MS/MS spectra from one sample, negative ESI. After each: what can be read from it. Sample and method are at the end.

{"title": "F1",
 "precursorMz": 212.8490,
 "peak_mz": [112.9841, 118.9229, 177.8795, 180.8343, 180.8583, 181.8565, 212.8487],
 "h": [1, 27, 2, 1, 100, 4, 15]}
Likely inorganic or metal-containing ion. The spectrum may be mixed. RT 37.6 min. Collision energy 21.5.

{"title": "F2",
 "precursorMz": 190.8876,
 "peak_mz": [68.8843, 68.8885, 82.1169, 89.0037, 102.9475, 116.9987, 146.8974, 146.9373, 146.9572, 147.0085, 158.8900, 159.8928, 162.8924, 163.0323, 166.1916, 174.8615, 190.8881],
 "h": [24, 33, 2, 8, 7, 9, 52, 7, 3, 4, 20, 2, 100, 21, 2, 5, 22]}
Likely inorganic or metal-containing ion. RT 37.6 min. Collision energy 21.5.

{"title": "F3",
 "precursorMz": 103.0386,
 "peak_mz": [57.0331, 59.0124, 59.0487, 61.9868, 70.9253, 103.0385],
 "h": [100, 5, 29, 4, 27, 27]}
Precursor loses CO2 to 59.0487, CH2O2 to 57.0331. No confident formula. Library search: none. RT 37.6 min. Collision energy 21.5.

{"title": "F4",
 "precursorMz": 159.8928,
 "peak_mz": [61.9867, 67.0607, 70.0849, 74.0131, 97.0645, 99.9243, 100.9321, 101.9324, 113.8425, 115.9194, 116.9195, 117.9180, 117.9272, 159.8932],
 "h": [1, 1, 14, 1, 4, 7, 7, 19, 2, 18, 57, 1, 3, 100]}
Likely inorganic or metal-containing ion. The spectrum may be mixed. RT 37.6 min. Collision energy 21.5.

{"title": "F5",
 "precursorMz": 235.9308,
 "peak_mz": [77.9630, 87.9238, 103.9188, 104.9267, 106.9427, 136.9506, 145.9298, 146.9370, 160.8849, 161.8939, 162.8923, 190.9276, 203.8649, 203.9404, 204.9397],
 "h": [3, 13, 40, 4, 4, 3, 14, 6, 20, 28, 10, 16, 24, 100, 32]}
Likely inorganic or metal-containing ion. The spectrum may be mixed. RT 37.6 min. Collision energy 21.5.

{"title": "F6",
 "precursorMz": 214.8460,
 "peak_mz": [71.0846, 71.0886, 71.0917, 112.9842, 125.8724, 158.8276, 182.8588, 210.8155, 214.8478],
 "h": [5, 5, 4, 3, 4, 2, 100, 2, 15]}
Likely inorganic or metal-containing ion. The spectrum may be mixed. RT 37.6 min. Collision energy 21.5.

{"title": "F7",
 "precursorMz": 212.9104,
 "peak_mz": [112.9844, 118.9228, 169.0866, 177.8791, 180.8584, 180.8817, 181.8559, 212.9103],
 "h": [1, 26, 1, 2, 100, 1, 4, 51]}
Likely inorganic or metal-containing ion. The spectrum may be mixed. RT 37.6 min. Collision energy 21.5.

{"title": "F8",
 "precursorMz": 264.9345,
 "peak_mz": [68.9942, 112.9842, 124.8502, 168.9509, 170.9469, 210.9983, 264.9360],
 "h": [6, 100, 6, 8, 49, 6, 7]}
Likely inorganic or metal-containing ion. RT 37.6 min. Collision energy 21.5.

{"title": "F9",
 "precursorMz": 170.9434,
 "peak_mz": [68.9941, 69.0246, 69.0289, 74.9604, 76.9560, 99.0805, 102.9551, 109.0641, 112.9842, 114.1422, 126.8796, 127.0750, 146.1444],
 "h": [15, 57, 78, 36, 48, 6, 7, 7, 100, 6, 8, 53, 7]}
Likely inorganic or metal-containing ion. The spectrum may be mixed. RT 37.6 min. Collision energy 21.5.

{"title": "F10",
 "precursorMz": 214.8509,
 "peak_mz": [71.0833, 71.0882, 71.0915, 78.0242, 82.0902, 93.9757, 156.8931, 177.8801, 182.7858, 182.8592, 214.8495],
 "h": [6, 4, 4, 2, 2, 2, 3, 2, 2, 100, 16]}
Likely inorganic or metal-containing ion. A better scan would help confirm this. The spectrum may be mixed. RT 37.6 min. Collision energy 21.5.

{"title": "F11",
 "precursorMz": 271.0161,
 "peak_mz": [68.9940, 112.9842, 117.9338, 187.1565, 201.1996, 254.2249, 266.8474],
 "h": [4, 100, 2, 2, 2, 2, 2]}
Likely inorganic or metal-containing ion. RT 37.6 min. Collision energy 21.5.

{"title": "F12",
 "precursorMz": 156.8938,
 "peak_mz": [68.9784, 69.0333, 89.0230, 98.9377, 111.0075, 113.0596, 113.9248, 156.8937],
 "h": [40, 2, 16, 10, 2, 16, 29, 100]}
Likely inorganic or metal-containing ion. The spectrum may be mixed. RT 37.6 min. Collision energy 21.5.

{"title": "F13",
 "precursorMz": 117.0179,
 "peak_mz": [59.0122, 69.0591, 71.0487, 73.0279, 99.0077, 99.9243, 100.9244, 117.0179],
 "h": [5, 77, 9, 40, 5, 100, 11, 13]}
Likely inorganic or metal-containing ion. A better scan would help confirm this. The spectrum may be mixed. RT 37.6 min. Collision energy 21.5.

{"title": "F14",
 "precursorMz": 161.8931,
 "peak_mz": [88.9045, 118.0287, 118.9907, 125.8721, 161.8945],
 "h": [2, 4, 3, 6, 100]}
Likely inorganic or metal-containing ion. A better scan would help confirm this. The spectrum may be mixed. RT 37.6 min. Collision energy 21.5.

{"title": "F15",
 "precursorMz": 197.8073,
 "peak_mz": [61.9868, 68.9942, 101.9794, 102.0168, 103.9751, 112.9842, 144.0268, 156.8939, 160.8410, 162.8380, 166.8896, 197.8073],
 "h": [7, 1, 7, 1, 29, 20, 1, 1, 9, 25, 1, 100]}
Likely inorganic or metal-containing ion. RT 37.6 min. Collision energy 21.5.

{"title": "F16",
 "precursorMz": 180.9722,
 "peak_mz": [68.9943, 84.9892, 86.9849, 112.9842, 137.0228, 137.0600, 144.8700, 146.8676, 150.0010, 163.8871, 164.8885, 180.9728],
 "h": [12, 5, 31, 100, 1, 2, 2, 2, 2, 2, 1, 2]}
Likely inorganic or metal-containing ion. RT 37.6 min. Collision energy 21.5.

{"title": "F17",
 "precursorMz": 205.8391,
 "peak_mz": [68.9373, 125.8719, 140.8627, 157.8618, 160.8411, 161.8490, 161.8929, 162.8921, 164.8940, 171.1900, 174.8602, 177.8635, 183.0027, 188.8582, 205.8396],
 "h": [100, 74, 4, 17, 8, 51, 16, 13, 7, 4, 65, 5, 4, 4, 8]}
Likely inorganic or metal-containing ion. RT 37.6 min. Collision energy 21.5.

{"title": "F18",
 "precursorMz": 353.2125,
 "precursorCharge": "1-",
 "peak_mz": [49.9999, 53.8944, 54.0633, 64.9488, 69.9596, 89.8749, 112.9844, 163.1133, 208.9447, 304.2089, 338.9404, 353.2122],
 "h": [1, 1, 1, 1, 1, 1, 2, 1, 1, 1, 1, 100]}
Ion formula probably C23H29O3-. A better scan would help confirm this. RT 37.7 min. Collision energy 21.5.

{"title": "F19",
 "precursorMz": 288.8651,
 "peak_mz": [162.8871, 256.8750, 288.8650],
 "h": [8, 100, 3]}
Likely inorganic or metal-containing ion. A better scan would help confirm this. RT 37.7 min. Collision energy 21.5.

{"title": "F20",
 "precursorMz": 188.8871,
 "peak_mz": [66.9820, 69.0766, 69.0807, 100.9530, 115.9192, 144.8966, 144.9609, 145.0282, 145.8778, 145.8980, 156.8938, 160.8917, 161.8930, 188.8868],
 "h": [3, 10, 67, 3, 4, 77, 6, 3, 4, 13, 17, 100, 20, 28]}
Likely inorganic or metal-containing ion. RT 37.7 min. Collision energy 21.5.

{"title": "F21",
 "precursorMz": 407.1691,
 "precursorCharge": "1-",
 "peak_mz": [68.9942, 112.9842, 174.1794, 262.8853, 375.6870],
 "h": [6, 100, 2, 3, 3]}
Composition C19H26F3O6-; not identified further. This ion alone may not settle the call. RT 37.7 min. Collision energy 21.5.

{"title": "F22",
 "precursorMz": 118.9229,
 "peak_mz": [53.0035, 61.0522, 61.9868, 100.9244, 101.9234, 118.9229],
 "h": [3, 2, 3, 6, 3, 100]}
Likely inorganic or metal-containing ion. The spectrum may be mixed. RT 37.7 min. Collision energy 21.5.

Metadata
Sample origin: Solanum lycopersicum
Acquired on: Thermo Q Exactive Plus Orbitrap
Preparation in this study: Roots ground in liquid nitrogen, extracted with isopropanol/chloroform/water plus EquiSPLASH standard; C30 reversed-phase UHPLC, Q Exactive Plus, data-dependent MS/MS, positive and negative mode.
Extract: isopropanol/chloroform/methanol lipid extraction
Material: roots
Strain: Moneymaker
Method: C30 reversed phase, negative mode
Treatment: hypoxia (48 h waterlogging)
Title: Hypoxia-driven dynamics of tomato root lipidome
